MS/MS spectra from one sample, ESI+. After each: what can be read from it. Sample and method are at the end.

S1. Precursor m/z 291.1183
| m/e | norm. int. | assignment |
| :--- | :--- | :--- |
| 291.1188 | 20 | C11H19N2O7+ (precursor) |
| 273.1082 | 57 | C11H17N2O6+ (H2O lost) |
| 256.0818 | 13 | C11H14NO6+ (H2O + NH3 lost) |
| 238.0715 | 15 | C11H12NO5+ (2 H2O + NH3 lost) |
| 237.0873 | 8 | C11H13N2O4+ (3 H2O lost) |
| 226.0717 | 7 | C10H12NO5+ (CH7NO2 lost) |
| 225.0874 | 78 | C10H13N2O4+ (CH6O3 lost) |
| 209.0920 | 11 | C10H13N2O3+ (CH6O4 lost) |
| 208.0608 | 90 | C10H10NO4+ (CH9NO3 lost) |
| 192.0658 | 13 | C10H10NO3+ (CH9NO4 lost) |
| 180.0658 | 10 | C9H10NO3+ |
| 164.0710 | 9 | C9H10NO2+ |
| 162.0552 | 20 | C9H8NO2+ |
| 157.0611 | 11 | C6H9N2O3+ |
| 147.0765 | 9 | C5H11N2O3+ |
| 142.0500 | 11 | C6H8NO3+ |
| 136.0759 | 6 | C8H10NO+ |
| 134.0602 | 17 | C8H8NO+ |
| 130.0500 | 100 | C5H8NO3+ |
| 114.0552 | 9 | C5H8NO2+ |
| 111.0443 | 8 | C6H7O2+ |
| 102.0551 | 7 | C4H8NO2+ |
| 97.0285 | 66 | C5H5O2+ |
| 96.0446 | 10 | C5H6NO+ |
| 86.0602 | 6 | C4H8NO+ |
| 85.0286 | 11 | C4H5O2+ |
| 84.0446 | 43 | C4H6NO+ |
| 81.0338 | 30 | C5H5O+ |
ID: Likely formula C11H18N2O7 ([M+H]+, ion C11H19N2O7+). Likely class: Carboxylic acids and derivatives. Eluted at 1.1 min.
Chance of each structure: Chrysopine, NC(=O)CCC1NCC2(OCC(O)C(O)C2O)OC1=O as [M+H]+ (0.25); NC(=O)CCC(NCC(=O)C(O)C(O)C(O)CO)C(=O)O as [M+H-H2O]+ (0.21); something else (0.54)

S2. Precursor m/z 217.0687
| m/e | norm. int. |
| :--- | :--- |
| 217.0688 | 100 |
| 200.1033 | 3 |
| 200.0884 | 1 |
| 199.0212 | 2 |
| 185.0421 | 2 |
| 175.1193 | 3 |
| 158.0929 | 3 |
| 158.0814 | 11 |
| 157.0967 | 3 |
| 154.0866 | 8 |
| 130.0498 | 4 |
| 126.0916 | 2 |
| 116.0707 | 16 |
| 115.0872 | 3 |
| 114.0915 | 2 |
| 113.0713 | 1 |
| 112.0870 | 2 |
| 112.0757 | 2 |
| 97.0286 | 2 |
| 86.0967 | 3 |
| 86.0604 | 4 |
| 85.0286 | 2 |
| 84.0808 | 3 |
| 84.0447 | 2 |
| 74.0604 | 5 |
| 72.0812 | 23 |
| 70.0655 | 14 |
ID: Small ions: 113.0713 C5H9N2O+, 112.0757 C6H10NO+, 86.0604 C4H8NO+, 84.0447 C4H6NO+, 74.0604 C3H8NO+, 70.0655 C4H8N+. Often a marker: 70.0655 (proline immonium); isomers are possible. No formula scored well. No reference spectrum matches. Eluted at 1.3 min.

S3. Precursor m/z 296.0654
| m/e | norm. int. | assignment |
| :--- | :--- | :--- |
| 296.0658 | 32 | C8H20KNO6P+ (precursor) |
| 278.1250 | 18 |  |
| 260.1140 | 13 |  |
| 260.0942 | 11 |  |
| 259.0929 | 10 |  |
| 236.9928 | 30 | C5H11KO6P+ (C3H9N lost) |
| 212.0926 | 6 |  |
| 212.0748 | 13 |  |
| 211.0716 | 15 |  |
| 194.0452 | 5 |  |
| 191.0393 | 4 |  |
| 134.0813 | 7 | C5H12NO3+ |
| 122.0603 | 4 | C7H8NO+ |
| 116.0708 | 5 | C5H10NO2+ |
| 108.0446 | 4 | C6H6NO+ |
| 104.1071 | 100 | C5H14NO+ |
| 102.0549 | 4 | C4H8NO2+ |
| 97.0286 | 6 | C5H5O2+ |
| 87.0555 | 9 |  |
| 86.0966 | 18 | C5H12N+ |
| 85.0287 | 6 | C4H5O2+ |
| 81.0339 | 4 | C5H5O+ |
ID: [M+K]+ of C8H20NO6P; best candidate, uncertain: Glycero-3-phosphocholine, C[N+](C)(C)CCOP(=O)([O-])OCC(O)CO. Eluted at 1.1 min.
Chance of each structure for C8H20NO6P [M+K]+: Glycero-3-phosphocholine, C[N+](C)(C)CCOP(=O)([O-])OCC(O)CO (0.56); something else (0.44)

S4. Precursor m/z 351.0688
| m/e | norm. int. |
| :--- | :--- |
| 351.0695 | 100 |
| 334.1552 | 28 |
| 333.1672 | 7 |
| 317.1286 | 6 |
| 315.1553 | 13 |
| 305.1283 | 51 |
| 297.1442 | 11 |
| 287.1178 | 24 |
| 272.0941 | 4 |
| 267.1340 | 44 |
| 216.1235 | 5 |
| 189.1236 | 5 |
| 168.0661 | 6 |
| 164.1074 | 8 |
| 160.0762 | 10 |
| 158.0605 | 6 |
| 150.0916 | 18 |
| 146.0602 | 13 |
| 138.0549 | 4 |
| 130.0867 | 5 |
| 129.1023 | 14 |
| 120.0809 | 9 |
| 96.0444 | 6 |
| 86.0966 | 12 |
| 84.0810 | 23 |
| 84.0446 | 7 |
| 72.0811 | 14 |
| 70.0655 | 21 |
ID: Small ions: 168.0661 C8H10NO3+, 150.0916 C9H12NO+, 130.0867 C6H12NO2+, 129.1023 C6H13N2O+, 120.0809 C8H10N+, 96.0444 C5H6NO+, 86.0966 C5H12N+, 84.0810 C5H10N+, 84.0446 C4H6NO+, 72.0811 C4H10N+, 70.0655 C4H8N+. Often a marker: 120.0809 (phenylalanine immonium), 86.0966 (leucine or isoleucine immonium), 84.0810 (lysine or pipecolate immonium); isomers are possible. No formula scored well. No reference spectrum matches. Eluted at 1.2 min.

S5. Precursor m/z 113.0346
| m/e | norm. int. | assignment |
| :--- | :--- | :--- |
| 113.0347 | 100 | C4H5N2O2+ (precursor) |
| 96.0081 | 28 | C4H2NO2+ (NH3 lost) |
| 95.0241 | 4 | C4H3N2O+ (H2O lost) |
| 70.0291 | 39 | C3H4NO+ (HNCO lost) |
ID: Likely Uracil, O=c1cc[nH]c(=O)[nH]1 (C4H4N2O2, [M+H]+). Eluted at 1.2 min.
Chance of each structure for C4H4N2O2 [M+H]+: Uracil, O=c1cc[nH]c(=O)[nH]1 (0.80); something else (0.20)

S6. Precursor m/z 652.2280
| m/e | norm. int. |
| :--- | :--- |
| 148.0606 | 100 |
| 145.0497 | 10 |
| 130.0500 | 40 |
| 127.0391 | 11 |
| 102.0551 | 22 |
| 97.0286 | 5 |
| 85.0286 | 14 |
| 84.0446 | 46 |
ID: Small ions: 130.0500 C5H8NO3+, 127.0391 C6H7O3+, 102.0551 C4H8NO2+, 85.0286 C4H5O2+, 84.0446 C4H6NO+. Often a marker: 84.0446 (glutamate or glutamine fragment); isomers are possible. Candidate ion formulas, none certain: C21H43NNaO20+ 0.08. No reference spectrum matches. Eluted at 1.2 min.

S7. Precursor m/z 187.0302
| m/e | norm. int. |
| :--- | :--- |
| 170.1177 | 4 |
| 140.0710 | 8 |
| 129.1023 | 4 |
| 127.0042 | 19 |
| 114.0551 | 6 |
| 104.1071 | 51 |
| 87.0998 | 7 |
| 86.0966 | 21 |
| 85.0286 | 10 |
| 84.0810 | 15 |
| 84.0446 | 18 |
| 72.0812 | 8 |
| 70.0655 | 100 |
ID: Small ions: 114.0551 C5H8NO2+, 84.0446 C4H6NO+. Often a marker: 84.0446 (glutamate or glutamine fragment); isomers are possible. No formula scored well. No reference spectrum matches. Eluted at 1.1 min.

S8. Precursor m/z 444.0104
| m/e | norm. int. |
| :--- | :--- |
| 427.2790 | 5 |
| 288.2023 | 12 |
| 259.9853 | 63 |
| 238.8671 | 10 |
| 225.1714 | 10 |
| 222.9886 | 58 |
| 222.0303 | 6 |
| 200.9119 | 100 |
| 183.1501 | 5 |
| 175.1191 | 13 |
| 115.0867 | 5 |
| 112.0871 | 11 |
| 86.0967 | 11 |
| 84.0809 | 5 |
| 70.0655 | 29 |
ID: Small ions: 115.0867 C5H11N2O+, 112.0871 C5H10N3+, 86.0967 C5H12N+, 84.0809 C5H10N+, 70.0655 C4H8N+. Often a marker: 70.0655 (proline immonium); isomers are possible. No formula scored well. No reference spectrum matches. Eluted at 1.1 min.

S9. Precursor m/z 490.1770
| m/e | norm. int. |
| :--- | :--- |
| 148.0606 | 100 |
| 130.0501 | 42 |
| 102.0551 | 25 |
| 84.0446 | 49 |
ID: Reads as magnesium adduct ion (MgC17H30N4O11+). Eluted at 1.3 min.

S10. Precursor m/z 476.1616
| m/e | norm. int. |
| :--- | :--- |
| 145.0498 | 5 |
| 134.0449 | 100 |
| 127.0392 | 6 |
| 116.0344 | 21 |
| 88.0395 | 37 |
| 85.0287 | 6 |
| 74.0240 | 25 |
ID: Small ions: 127.0392 C6H7O3+, 116.0344 C4H6NO3+, 88.0395 C3H6NO2+, 85.0287 C4H5O2+, 74.0240 C2H4NO2+. No formula scored well. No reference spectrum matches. Eluted at 1.2 min.

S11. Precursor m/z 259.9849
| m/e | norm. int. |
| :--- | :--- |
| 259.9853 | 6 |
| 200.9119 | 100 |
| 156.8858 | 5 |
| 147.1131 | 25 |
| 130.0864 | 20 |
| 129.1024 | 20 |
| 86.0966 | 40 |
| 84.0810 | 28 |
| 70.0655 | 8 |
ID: Precursor loses C3H9N to 200.9119. No formula scored well. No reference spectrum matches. Eluted at 1.1 min.

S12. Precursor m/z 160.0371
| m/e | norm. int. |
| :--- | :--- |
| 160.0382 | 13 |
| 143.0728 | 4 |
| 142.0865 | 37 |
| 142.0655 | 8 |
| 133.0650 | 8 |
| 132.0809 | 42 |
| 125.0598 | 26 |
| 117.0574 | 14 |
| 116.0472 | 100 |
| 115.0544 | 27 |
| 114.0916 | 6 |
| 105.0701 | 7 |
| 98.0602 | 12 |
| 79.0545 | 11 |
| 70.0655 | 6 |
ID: Likely formula C7H7NO2 ([M+Na]+, ion C7H7NNaO2+). Eluted at 1.3 min.

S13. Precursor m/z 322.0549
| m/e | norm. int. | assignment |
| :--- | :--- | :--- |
| 322.0552 | 100 | C10H13KN5O5+ (precursor) |
| 234.1127 | 7 |  |
| 233.0596 | 7 |  |
| 229.0139 | 7 |  |
| 200.0445 | 24 |  |
| 193.0645 | 16 |  |
| 190.0126 | 27 | C5H5KN5O+ |
| 177.0555 | 8 |  |
| 176.0377 | 17 |  |
| 170.0343 | 9 |  |
| 160.0970 | 15 |  |
| 155.0286 | 10 |  |
| 146.0235 | 5 |  |
| 144.0115 | 11 |  |
| 142.0864 | 24 | C7H12NO2+ |
| 130.0499 | 7 |  |
| 125.0598 | 10 | C7H9O2+ |
| 116.0170 | 9 |  |
| 113.0347 | 10 | C4H5N2O2+ |
| 110.0127 | 5 |  |
| 98.9755 | 5 |  |
| 90.0549 | 16 | C3H8NO2+ |
| 85.0286 | 10 | C4H5O2+ |
| 84.0811 | 5 | C5H10N+ |
| 84.0446 | 15 | C4H6NO+ |
| 76.0218 | 30 |  |
| 72.0811 | 9 | C4H10N+ |
| 70.0655 | 10 | C4H8N+ |
ID: Best ion formula, uncertain: C10H13KN5O5+. This ion alone may not settle the call. Eluted at 1.2 min.

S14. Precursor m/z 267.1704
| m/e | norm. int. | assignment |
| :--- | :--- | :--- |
| 267.1704 | 59 | C14H23N2O3+ (precursor) |
| 250.1441 | 83 | C14H20NO3+ (NH3 lost) |
| 179.0706 | 24 | C10H11O3+ (C4H12N2 lost) |
| 137.0599 | 100 | C8H9O2+ |
| 136.0620 | 34 |  |
| 72.0812 | 72 | C4H10N+ |
ID: Tentatively COc1cc(CCC(=O)NCCCCN)ccc1O or a related isomer (C14H22N2O3, [M+H]+). Eluted at 1.3 min.
Chance of each structure for C14H22N2O3 [M+H]+: COc1cc(CCC(=O)NCCCCN)ccc1O (0.45); something else (0.55)

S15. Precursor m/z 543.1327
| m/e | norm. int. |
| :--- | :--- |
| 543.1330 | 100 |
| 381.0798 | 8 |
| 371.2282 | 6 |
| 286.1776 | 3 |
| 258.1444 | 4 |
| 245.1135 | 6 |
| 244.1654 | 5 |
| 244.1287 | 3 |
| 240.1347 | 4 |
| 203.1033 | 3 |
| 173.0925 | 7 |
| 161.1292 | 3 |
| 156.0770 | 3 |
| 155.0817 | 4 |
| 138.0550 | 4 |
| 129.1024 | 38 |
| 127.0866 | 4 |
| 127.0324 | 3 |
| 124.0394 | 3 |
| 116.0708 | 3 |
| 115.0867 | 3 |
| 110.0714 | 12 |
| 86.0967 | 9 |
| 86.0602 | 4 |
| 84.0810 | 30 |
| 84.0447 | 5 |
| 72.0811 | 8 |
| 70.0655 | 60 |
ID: Precursor loses C6H10O5 to 381.0798. Small ions: 173.0925 C7H13N2O3+, 156.0770 C6H10N3O2+, 155.0817 C7H11N2O2+, 138.0550 C7H8NO2+, 129.1024 C6H13N2O+, 127.0866 C6H11N2O+, 124.0394 C6H6NO2+, 116.0708 C5H10NO2+, 110.0714 C5H8N3+, 86.0967 C5H12N+, 86.0602 C4H8NO+, 84.0810 C5H10N+, 84.0447 C4H6NO+, 72.0811 C4H10N+, 70.0655 C4H8N+. Often a marker: 110.0714 (histidine immonium), 86.0967 (leucine or isoleucine immonium), 84.0810 (lysine or pipecolate immonium); isomers are possible. Candidate ion formulas, none certain: C17H28N4O14P+ 0.22. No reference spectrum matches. Eluted at 1.2 min.

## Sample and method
Sample origin: Solanum lycopersicum
MS platform: Q Exactive
Sample metadata: extract: methanol-water (1:1); material: Mesocarp; method: Scherzo column, positive ESI, Q Exactive
Project: Tomato Endophyte Positive Mode
Keywords: Tomato, Endophyte
Accession: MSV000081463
